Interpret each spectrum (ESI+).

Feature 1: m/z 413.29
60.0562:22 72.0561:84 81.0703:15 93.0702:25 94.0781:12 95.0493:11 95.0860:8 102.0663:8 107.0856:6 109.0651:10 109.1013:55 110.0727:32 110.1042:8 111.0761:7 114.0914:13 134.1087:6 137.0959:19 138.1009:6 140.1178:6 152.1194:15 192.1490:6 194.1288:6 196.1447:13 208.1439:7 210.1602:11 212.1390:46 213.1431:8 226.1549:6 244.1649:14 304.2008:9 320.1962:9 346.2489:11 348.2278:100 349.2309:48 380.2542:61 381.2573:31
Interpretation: Low-mass fragments fit 140.1178 C7H14N3+, 114.0914 C6H12NO+, 109.1013 C8H13+, 109.0651 C7H9O+, 107.0856 C8H11+, 102.0663 C3H8N3O+, 95.0860 C7H11+, 95.0493 C6H7O+, 93.0702 C7H9+, 81.0703 C6H9+. Retention 3.1 min.

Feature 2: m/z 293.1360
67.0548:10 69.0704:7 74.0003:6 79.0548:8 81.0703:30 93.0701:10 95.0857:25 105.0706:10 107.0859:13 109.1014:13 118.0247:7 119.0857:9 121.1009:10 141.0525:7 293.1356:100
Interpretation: Low-mass fragments fit 119.0857 C9H11+, 109.1014 C8H13+, 107.0859 C8H11+, 105.0706 C8H9+, 95.0857 C7H11+, 93.0701 C7H9+, 81.0703 C6H9+, 79.0548 C6H7+, 69.0704 C5H9+, 67.0548 C5H7+. Retention 3.2 min.

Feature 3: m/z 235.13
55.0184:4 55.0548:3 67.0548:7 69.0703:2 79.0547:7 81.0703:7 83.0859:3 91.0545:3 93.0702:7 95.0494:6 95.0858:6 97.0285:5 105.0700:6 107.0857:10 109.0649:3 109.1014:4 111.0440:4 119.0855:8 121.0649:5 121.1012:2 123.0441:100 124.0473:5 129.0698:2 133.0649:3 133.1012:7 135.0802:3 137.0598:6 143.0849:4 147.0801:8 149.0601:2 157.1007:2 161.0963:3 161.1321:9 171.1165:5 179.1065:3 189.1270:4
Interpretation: Low-mass fragments fit 107.0857 C8H11+, 97.0285 C5H5O2+, 95.0858 C7H11+, 95.0494 C6H7O+, 93.0702 C7H9+, 81.0703 C6H9+, 79.0547 C6H7+, 67.0548 C5H7+. Retention 3.1 min.

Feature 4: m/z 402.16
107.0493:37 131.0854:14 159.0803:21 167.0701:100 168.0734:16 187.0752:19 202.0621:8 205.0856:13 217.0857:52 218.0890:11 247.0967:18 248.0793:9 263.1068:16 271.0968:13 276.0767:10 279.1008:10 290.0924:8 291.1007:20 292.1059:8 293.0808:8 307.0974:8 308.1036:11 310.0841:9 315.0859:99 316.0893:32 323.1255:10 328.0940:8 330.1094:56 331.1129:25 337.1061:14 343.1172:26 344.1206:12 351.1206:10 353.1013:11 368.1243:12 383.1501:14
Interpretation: Probably not a sample metabolite as such: calcium adduct ion, CaC14H34O8S+. Confidence 0.70. Retention 2.9 min.

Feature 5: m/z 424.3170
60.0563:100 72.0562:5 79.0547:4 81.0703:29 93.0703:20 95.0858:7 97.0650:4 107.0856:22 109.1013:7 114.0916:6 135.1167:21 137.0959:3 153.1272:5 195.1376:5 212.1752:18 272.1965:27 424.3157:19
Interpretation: Low-mass fragments fit 114.0916 C6H12NO+, 109.1013 C8H13+, 107.0856 C8H11+, 95.0858 C7H11+, 93.0703 C7H9+, 81.0703 C6H9+. Retention 3.1 min.

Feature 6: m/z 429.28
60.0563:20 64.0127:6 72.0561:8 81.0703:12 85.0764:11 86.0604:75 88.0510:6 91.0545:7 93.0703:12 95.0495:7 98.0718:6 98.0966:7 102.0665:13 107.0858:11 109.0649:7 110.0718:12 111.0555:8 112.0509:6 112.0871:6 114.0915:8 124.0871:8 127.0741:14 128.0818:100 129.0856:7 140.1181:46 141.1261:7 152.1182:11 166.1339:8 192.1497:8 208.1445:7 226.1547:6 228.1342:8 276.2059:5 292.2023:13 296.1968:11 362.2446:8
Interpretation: Low-mass fragments fit 166.1339 C9H16N3+, 152.1182 C8H14N3+, 140.1181 C7H14N3+, 128.0818 C5H10N3O+, 124.0871 C6H10N3+, 114.0915 C6H12NO+, 112.0871 C5H10N3+, 111.0555 C5H7N2O+, 109.0649 C7H9O+, 107.0858 C8H11+, 102.0665 C3H8N3O+, 98.0966 C6H12N+, 95.0495 C6H7O+, 93.0703 C7H9+, 91.0545 C7H7+, 86.0604 C4H8NO+, 85.0764 C4H9N2+, 81.0703 C6H9+. Retention 2.9 min.

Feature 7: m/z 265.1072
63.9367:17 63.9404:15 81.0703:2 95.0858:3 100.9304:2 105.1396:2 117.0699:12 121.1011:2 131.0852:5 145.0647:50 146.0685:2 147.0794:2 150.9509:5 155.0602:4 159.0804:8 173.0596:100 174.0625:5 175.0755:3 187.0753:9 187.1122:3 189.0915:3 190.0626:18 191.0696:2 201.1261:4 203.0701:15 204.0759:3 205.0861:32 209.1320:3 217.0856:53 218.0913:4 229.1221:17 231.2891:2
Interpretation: Low-mass fragments fit 117.0699 C9H9+. Retention 2.9 min.

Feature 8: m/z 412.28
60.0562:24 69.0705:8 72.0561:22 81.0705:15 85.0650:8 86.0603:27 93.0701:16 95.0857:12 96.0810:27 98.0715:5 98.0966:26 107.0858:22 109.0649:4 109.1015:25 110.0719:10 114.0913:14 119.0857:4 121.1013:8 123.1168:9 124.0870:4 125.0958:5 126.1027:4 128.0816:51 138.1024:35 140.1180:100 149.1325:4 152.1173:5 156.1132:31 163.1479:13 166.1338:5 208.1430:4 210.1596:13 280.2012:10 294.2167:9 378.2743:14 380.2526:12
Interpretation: Low-mass fragments fit 163.1479 C12H19+, 156.1132 C7H14N3O+, 140.1180 C7H14N3+, 138.1024 C7H12N3+, 128.0816 C5H10N3O+, 123.1168 C9H15+, 114.0913 C6H12NO+, 109.1015 C8H13+, 107.0858 C8H11+, 98.0966 C6H12N+, 98.0715 C4H8N3+, 96.0810 C6H10N+, 95.0857 C7H11+, 93.0701 C7H9+, 86.0603 C4H8NO+, 85.0650 C5H9O+, 81.0705 C6H9+, 69.0705 C5H9+. Retention 2.9 min.

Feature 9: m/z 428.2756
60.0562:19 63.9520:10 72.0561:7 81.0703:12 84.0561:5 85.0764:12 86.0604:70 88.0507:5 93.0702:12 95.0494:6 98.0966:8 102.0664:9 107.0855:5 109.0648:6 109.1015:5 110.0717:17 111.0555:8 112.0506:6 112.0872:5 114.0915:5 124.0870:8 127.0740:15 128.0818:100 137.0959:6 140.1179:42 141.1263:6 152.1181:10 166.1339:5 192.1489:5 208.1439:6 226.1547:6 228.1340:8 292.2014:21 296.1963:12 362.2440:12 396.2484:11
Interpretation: Low-mass fragments fit 152.1181 C8H14N3+, 140.1179 C7H14N3+, 128.0818 C5H10N3O+, 124.0870 C6H10N3+, 114.0915 C6H12NO+, 112.0872 C5H10N3+, 112.0506 C4H6N3O+, 111.0555 C5H7N2O+, 109.1015 C8H13+, 109.0648 C7H9O+, 107.0855 C8H11+, 102.0664 C3H8N3O+, 98.0966 C6H12N+, 95.0494 C6H7O+, 93.0702 C7H9+, 86.0604 C4H8NO+, 85.0764 C4H9N2+, 81.0703 C6H9+. Retention 2.9 min.

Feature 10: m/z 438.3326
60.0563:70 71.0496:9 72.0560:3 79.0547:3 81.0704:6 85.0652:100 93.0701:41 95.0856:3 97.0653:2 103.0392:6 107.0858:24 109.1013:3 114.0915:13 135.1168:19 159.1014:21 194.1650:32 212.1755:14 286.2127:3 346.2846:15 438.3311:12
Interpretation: Low-mass fragments fit 114.0915 C6H12NO+, 107.0858 C8H11+, 103.0392 C4H7O3+, 93.0701 C7H9+, 85.0652 C5H9O+, 81.0704 C6H9+, 71.0496 C4H7O+. Retention 3.1 min.

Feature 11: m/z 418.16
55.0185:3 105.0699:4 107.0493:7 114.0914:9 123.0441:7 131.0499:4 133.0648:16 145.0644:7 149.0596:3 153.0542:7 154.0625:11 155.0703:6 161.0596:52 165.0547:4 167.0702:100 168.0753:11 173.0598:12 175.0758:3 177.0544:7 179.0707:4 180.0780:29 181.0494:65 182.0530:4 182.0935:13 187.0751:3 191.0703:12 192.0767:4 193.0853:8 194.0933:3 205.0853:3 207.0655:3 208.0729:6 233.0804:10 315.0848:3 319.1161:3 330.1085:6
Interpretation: Low-mass fragments fit 155.0703 C8H11O3+, 123.0441 C7H7O2+, 114.0914 C6H12NO+, 107.0493 C7H7O+. Retention 2.9 min.

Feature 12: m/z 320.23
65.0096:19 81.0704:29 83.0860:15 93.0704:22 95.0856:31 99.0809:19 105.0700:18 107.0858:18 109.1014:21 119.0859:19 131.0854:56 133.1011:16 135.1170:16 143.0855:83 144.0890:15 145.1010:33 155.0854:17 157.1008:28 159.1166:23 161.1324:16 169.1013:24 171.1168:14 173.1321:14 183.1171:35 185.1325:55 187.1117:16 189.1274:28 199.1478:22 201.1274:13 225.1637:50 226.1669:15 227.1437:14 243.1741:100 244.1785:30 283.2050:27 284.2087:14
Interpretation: Composition C20H31O3+; not identified further. What was isolated is the M+1 isotope of that ion. Confidence 0.97. Retention 2.9 min.

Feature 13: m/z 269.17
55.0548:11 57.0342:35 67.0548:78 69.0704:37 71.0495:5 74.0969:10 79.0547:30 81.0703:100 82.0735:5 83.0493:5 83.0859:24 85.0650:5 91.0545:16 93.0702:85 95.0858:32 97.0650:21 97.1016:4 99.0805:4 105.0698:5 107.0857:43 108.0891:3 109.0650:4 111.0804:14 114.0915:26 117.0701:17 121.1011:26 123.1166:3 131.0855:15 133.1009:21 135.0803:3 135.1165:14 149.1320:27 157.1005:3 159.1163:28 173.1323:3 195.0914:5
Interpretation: Low-mass fragments fit 114.0915 C6H12NO+, 111.0804 C7H11O+, 107.0857 C8H11+, 105.0698 C8H9+, 97.0650 C6H9O+, 95.0858 C7H11+, 93.0702 C7H9+, 91.0545 C7H7+, 85.0650 C5H9O+, 83.0859 C6H11+, 81.0703 C6H9+, 79.0547 C6H7+, 74.0969 C4H12N+, 69.0704 C5H9+, 67.0548 C5H7+, 57.0342 C3H5O+, 55.0548 C4H7+. Retention 3.1 min.

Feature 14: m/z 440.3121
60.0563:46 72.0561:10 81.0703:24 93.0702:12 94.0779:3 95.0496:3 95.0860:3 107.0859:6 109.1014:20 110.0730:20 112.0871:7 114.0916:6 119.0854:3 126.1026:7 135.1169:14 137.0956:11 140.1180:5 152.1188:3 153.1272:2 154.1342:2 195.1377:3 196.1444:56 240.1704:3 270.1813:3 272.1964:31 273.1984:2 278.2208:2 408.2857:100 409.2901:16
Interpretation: Low-mass fragments fit 140.1180 C7H14N3+, 126.1026 C6H12N3+, 114.0916 C6H12NO+, 112.0871 C5H10N3+, 109.1014 C8H13+, 107.0859 C8H11+, 93.0702 C7H9+, 81.0703 C6H9+. Retention 3.2 min.

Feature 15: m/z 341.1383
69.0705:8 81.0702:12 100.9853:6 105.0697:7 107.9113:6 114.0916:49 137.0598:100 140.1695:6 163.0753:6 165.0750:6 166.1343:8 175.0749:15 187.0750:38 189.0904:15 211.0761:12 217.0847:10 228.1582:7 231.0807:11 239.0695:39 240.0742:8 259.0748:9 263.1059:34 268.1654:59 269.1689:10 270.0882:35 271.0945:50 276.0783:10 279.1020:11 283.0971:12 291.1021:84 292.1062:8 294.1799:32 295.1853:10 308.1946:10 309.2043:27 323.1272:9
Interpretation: Low-mass fragments fit 114.0916 C6H12NO+, 105.0697 C8H9+, 81.0702 C6H9+, 69.0705 C5H9+. Retention 3.0 min.

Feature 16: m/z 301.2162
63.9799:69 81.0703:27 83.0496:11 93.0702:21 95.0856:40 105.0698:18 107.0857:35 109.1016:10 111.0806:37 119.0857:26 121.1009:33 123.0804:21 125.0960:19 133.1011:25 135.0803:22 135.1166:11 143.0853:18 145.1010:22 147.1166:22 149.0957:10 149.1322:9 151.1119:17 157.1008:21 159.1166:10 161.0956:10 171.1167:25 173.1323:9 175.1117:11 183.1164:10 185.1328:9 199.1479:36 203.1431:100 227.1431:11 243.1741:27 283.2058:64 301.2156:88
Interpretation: Low-mass fragments fit 173.1323 C13H17+, 171.1167 C13H15+, 159.1166 C12H15+, 157.1008 C12H13+, 151.1119 C10H15O+, 149.1322 C11H17+, 147.1166 C11H15+, 145.1010 C11H13+, 143.0853 C11H11+, 119.0857 C9H11+, 111.0806 C7H11O+, 109.1016 C8H13+, 107.0857 C8H11+, 105.0698 C8H9+, 95.0856 C7H11+, 93.0702 C7H9+, 83.0496 C5H7O+, 81.0703 C6H9+. Retention 2.9 min.

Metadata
Organism: Euphorbiaceae
MS platform: Q-Exactive Plus
Preparation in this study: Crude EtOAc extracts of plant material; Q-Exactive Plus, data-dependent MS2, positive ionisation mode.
Method: Q-Exactive Plus, ddMS2, positive mode
Extract: ethyl acetate
Material: plant crude extract
Setting: New Caledonia
Data set: New Caledonian Euphorbiaceae part1
